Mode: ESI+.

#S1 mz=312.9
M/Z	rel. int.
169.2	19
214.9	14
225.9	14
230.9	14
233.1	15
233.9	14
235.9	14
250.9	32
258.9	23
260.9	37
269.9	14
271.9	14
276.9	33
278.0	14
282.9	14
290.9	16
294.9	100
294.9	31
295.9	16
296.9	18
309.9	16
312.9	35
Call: Reads as inorganic or metal-containing ion. (p = 0.65). tR 4.8 min.

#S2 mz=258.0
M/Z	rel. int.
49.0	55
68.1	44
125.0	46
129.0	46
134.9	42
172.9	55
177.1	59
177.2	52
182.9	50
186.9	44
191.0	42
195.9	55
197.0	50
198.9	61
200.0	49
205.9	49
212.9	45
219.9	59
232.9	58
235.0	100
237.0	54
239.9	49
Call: Reads as inorganic or metal-containing ion. (p = 0.65). tR 4.2 min.

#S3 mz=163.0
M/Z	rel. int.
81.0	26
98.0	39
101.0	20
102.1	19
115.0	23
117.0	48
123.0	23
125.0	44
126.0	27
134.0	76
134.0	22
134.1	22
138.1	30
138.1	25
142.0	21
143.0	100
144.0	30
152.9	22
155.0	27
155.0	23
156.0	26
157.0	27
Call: Reads as inorganic or metal-containing ion. (p = 0.65). tR 4.1 min.

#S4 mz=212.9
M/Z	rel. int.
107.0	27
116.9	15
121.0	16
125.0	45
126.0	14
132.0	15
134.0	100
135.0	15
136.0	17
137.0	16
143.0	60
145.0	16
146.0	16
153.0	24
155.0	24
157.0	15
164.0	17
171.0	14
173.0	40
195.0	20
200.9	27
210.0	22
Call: Reads as inorganic or metal-containing ion. (p = 0.65). tR 4.5 min.

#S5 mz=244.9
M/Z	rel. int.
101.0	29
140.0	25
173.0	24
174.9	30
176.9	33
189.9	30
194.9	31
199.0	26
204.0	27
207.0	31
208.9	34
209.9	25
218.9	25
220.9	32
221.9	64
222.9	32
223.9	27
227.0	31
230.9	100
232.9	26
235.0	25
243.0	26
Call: Reads as inorganic or metal-containing ion. (p = 0.65). tR 4.8 min.

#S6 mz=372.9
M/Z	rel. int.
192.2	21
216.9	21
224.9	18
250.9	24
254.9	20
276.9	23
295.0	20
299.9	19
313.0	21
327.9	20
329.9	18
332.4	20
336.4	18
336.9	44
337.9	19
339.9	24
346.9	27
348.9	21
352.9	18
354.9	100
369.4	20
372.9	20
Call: Reads as inorganic or metal-containing ion. (p = 0.65). tR 4.2 min.

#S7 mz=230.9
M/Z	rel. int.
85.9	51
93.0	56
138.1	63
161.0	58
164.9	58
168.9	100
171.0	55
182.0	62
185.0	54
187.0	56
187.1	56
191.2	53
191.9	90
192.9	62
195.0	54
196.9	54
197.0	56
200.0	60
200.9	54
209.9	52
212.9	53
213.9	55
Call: Reads as inorganic or metal-containing ion. (p = 0.65). tR 4.1 min.

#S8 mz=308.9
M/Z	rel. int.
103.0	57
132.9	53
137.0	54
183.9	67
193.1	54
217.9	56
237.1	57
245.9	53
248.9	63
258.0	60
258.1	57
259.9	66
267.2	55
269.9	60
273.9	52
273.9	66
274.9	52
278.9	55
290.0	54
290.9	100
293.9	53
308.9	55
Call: Reads as inorganic or metal-containing ion. (p = 0.65). tR 4.8 min.

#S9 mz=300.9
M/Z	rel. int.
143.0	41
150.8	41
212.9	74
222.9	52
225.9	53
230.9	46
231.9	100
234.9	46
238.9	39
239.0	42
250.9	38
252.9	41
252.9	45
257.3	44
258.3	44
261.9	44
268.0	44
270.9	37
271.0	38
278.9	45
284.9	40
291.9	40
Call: Reads as inorganic or metal-containing ion. (p = 0.65). tR 4.8 min.

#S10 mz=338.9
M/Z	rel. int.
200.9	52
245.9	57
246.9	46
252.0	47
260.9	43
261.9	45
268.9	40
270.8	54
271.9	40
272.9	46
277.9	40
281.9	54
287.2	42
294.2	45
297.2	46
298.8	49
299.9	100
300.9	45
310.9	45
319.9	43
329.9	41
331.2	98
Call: Reads as inorganic or metal-containing ion. (p = 0.65). tR 4.5 min.

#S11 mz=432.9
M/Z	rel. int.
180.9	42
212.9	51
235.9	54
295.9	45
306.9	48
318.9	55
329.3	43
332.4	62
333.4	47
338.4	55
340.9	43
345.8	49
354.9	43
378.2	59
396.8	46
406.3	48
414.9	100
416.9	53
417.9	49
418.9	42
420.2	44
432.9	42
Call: Reads as inorganic or metal-containing ion. (p = 0.65). tR 4.4 min.

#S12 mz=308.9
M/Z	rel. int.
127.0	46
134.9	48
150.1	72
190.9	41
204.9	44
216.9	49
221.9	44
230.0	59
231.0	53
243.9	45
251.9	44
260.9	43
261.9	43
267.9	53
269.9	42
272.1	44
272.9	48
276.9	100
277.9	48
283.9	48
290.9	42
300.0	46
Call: Reads as inorganic or metal-containing ion. (p = 0.65). tR 4.3 min.

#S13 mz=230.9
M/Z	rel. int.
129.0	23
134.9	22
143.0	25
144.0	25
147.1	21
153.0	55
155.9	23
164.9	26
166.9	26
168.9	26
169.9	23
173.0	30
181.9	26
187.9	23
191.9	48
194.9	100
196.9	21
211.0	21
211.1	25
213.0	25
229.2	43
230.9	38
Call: Reads as inorganic or metal-containing ion. (p = 0.65). tR 4.9 min.

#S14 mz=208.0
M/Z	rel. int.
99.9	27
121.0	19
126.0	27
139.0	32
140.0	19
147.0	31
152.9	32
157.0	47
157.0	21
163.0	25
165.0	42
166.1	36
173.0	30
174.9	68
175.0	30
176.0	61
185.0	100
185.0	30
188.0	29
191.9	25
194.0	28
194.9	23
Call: Reads as inorganic or metal-containing ion. (p = 0.65). tR 4.3 min.

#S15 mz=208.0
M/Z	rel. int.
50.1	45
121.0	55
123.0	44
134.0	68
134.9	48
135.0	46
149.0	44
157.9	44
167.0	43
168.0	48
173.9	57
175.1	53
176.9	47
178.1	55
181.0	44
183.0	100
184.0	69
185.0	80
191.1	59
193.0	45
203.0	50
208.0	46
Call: Reads as inorganic or metal-containing ion. (p = 0.65). tR 4.7 min.

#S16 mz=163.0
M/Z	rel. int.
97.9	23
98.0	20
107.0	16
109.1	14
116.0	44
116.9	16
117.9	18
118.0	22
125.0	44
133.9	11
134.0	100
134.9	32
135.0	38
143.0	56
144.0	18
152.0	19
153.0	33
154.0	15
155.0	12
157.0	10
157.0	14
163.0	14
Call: Reads as inorganic or metal-containing ion. (p = 0.65). tR 4.6 min.

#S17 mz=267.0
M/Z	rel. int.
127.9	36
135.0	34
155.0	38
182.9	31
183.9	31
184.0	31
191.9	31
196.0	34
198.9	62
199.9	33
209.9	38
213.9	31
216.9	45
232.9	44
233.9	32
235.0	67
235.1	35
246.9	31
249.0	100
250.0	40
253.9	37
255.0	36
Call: Reads as inorganic or metal-containing ion. (p = 0.65). tR 4.3 min.

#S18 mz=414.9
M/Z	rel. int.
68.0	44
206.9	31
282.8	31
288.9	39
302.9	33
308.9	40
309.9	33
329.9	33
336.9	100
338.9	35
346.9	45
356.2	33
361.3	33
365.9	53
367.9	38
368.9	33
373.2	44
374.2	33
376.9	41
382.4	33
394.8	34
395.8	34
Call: Reads as inorganic or metal-containing ion. (p = 0.65). tR 4.1 min.

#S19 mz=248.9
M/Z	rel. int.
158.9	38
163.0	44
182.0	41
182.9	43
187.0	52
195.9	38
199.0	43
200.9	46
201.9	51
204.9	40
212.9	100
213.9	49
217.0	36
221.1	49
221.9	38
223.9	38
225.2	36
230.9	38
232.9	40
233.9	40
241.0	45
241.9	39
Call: Reads as inorganic or metal-containing ion. (p = 0.65). tR 4.5 min.

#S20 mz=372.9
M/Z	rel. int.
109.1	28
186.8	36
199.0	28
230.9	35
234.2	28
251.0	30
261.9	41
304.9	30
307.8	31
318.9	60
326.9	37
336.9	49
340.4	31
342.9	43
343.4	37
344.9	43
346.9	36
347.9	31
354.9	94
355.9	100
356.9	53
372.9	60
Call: Reads as inorganic or metal-containing ion. (p = 0.65). tR 4.7 min.

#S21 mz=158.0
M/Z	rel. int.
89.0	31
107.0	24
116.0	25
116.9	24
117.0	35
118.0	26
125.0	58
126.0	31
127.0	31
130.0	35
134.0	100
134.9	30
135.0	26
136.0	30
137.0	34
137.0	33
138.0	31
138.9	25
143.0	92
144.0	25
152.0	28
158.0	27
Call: Reads as inorganic or metal-containing ion. (p = 0.65). tR 4.3 min.

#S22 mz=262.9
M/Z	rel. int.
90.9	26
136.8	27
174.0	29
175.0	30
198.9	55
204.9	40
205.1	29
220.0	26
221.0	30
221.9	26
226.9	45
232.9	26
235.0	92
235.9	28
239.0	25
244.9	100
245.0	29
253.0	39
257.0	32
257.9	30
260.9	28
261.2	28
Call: Reads as inorganic or metal-containing ion. (p = 0.65). tR 4.6 min.

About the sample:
Instrument: maXis
Material: plant feed
Run type: medium control
Dose: 2 mg per 100 uL
Dataset: Autism MIA mouse model 20140808
Tags: proteomics
